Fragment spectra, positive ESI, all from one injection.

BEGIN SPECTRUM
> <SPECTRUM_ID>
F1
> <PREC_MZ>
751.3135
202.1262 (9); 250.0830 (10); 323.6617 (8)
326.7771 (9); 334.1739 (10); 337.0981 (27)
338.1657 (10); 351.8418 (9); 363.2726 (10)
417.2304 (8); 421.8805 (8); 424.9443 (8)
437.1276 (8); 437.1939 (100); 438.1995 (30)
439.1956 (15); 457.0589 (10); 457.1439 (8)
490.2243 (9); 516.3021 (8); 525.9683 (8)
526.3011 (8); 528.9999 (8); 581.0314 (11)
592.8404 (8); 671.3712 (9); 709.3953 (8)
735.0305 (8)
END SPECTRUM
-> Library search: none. Formula candidates: C35H52NaO16+ (score 0.10, explains 71%). tR 6.0 min.

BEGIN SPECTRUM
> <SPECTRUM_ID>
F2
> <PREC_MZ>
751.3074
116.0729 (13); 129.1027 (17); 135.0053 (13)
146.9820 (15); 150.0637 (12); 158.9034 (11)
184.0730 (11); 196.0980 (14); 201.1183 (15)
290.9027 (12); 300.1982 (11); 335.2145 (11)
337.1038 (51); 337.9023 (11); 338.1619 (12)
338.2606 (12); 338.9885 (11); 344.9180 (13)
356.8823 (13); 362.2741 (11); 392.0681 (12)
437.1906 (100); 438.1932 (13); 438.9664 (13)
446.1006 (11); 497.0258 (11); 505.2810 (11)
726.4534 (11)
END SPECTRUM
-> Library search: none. No confident formula. Low-mass fragments fit 129.1027 C6H13N2O+. tR 6.2 min.

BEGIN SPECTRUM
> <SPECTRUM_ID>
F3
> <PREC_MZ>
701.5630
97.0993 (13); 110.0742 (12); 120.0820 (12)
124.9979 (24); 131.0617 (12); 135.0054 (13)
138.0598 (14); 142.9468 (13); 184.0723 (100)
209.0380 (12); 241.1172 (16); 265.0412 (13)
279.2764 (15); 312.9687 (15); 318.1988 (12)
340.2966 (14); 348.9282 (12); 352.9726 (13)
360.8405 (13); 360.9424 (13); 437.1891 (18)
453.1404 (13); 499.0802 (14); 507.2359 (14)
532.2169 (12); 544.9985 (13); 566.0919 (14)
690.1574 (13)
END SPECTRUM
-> Tentative composition C39H78N2O6P+. A better scan would help confirm this. tR 6.5 min.

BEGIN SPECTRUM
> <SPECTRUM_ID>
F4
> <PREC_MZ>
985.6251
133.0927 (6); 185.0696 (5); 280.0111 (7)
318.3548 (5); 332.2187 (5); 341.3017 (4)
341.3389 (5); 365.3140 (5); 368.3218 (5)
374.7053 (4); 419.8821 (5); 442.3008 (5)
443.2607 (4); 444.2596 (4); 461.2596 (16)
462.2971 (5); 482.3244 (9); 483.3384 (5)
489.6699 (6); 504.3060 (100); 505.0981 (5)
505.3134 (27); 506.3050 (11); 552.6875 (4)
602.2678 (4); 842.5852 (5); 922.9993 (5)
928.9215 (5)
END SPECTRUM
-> Tentatively the lipid LPE 18:0 (C23H48NO7P, [2M+Na]+). Another ion of the same compound would help confirm this. tR 7.3 min.
Fragment ions: m/z 280.0111 C6H13NNaO6P2+; m/z 341.3389 C22H45O2+; m/z 602.2678 C21H50NO14P2+

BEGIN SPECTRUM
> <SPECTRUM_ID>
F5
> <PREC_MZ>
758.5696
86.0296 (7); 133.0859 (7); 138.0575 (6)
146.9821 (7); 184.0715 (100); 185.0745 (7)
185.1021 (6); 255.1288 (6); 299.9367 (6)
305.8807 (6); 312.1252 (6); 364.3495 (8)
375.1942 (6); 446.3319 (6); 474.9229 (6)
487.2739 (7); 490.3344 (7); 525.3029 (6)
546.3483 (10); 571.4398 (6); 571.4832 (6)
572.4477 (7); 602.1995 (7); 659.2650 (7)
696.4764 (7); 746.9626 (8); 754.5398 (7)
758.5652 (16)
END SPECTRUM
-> Composition C42H81NO8P+; not identified further. A better scan would help confirm this. tR 7.4 min.

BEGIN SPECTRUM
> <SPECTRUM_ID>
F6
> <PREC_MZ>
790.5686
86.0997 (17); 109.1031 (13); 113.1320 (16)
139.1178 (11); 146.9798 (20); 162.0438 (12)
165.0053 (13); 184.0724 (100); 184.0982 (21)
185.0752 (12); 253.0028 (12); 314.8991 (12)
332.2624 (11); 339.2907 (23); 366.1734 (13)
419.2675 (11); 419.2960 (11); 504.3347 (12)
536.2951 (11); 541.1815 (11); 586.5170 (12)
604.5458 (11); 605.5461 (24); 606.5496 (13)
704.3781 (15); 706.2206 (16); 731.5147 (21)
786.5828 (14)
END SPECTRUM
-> Tentative composition C44H82NNaO7P+. Another ion of the same compound would help confirm this. tR 7.9 min.
Fragment ions: m/z 113.1320 C8H17+; m/z 339.2907 C21H39O3+; m/z 419.2675 C23H41NaO3P+; m/z 419.2960 C29H39O2+

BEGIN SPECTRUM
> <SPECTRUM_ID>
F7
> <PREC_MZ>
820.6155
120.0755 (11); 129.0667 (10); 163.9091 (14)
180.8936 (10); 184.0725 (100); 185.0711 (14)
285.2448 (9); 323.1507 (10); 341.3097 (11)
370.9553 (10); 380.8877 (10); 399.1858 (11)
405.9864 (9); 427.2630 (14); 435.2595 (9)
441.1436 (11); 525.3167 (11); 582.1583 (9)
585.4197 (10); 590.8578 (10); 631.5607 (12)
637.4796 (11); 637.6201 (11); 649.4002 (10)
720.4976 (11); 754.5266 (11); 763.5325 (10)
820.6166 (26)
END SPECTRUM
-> Tentatively the lipid PC O-40:6 (C48H86NO7P, [M+H]+). A better scan would help confirm this. tR 8.1 min.
Fragment ions: m/z 341.3097 C24H39N+•; m/z 637.4796 C37H68NO5P+•; m/z 720.4976 C41H71NO7P+ (loss of C7H16); m/z 820.6166 C48H87NO7P+ precursor

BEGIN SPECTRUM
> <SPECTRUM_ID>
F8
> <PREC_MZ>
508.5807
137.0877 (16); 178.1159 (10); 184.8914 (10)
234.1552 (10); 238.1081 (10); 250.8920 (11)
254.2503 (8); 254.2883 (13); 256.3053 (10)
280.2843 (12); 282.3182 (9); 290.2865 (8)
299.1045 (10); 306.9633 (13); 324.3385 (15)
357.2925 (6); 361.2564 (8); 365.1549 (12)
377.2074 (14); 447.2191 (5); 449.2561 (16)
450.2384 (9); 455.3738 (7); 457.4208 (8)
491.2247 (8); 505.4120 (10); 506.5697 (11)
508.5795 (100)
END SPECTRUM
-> Tentative composition C35H74N+. Some main peaks are unassigned, so the spectrum may be mixed. tR 9.4 min.

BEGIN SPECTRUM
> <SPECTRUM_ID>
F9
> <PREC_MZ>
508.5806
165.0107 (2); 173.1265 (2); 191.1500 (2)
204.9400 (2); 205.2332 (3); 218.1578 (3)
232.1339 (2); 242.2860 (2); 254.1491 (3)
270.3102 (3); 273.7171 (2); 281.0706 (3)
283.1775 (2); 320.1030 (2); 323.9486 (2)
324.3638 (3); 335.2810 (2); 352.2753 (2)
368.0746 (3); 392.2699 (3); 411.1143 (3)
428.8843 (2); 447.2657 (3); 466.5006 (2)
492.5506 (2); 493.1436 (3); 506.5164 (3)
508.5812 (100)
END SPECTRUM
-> Tentative composition C35H74N+. tR 10.1 min.

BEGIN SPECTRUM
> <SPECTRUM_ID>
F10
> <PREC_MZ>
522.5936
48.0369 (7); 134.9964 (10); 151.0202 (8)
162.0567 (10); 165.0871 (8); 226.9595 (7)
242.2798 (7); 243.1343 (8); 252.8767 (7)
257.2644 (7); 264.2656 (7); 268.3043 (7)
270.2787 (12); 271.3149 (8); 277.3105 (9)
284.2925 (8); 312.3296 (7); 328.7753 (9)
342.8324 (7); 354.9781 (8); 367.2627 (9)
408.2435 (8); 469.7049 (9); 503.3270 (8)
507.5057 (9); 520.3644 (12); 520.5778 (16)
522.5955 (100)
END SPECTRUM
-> Tentative composition C36H76N+. A better scan would help confirm this. tR 10.5 min.

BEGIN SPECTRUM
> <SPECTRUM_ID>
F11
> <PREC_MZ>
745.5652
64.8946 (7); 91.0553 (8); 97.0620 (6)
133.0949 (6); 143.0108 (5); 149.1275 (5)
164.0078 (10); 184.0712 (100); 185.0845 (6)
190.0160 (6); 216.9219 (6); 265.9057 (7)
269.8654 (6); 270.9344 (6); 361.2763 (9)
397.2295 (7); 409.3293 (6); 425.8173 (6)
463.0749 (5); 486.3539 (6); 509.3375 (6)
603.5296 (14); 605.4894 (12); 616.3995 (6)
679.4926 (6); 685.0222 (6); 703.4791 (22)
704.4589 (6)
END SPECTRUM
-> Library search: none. No confident formula. Low-mass fragments fit 149.1275 C6H17N2O2+, 91.0553 C7H7+. tR 10.7 min.

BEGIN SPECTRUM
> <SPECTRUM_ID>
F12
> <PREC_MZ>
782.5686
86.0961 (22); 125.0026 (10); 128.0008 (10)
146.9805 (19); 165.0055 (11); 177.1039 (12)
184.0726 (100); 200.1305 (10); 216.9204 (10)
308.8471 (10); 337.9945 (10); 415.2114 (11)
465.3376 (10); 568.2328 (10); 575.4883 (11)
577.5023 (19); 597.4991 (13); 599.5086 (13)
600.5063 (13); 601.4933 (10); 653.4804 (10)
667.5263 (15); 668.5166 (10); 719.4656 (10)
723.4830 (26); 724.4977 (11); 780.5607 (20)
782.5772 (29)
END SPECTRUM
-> Tentative composition C44H81NO8P+. tR 10.7 min.
Fragment ions: m/z 86.0961 C5H12N+; m/z 668.5166 C42H71NO3P+ (loss of C2H10O5); m/z 782.5772 C44H81NO8P+ precursor

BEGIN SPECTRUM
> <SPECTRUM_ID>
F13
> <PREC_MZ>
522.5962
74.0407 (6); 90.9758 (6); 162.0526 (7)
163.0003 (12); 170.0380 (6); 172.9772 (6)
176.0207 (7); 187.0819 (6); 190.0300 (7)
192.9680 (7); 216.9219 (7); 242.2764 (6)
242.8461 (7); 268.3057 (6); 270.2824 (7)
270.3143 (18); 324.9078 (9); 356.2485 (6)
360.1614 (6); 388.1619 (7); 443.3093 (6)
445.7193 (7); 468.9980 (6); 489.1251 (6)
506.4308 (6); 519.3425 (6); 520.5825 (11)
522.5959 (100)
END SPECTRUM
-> Composition C36H76N+; not identified further. tR 11.3 min.

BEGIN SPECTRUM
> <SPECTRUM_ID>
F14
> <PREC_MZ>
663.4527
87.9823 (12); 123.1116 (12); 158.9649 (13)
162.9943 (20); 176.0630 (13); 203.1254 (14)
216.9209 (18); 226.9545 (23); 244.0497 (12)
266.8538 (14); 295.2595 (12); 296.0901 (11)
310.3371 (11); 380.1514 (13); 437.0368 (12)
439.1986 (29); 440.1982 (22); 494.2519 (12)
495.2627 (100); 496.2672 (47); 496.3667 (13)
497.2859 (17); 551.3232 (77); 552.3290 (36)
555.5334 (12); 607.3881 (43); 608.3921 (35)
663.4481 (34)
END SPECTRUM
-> [M+H]+ of C42H63O4P; a weak lead is Tris(2,4-di-tert-butylphenyl)phosphate, CC(C)(C)c1ccc(OP(=O)(Oc2ccc(C(C)(C)C)cc2C(C)(C)C)Oc2ccc(C(C)(C)C)cc2C(C)(C)C)c(C(C)(C)C)c1 or something close to it. Some main peaks are unassigned, so the spectrum may be mixed. tR 12.6 min.

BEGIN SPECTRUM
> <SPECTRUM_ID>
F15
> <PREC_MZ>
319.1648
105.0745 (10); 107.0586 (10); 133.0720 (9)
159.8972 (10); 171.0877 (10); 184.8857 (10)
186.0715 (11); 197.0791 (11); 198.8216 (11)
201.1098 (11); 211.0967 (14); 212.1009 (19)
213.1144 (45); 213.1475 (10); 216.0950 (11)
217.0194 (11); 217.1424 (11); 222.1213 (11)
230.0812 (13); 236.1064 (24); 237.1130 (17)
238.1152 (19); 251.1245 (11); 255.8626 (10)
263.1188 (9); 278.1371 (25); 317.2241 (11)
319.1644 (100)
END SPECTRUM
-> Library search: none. Formula candidates: C17H23N2O4+ (score 0.23, explains 50%). tR 13.2 min.

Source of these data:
Organism or sample type: Homo sapiens
Instrument: maXis
Method: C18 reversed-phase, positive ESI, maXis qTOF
Material: sputum
Study: Cross Sectional CF Sputum Samples
Keywords: cystic fibrosis, sputum
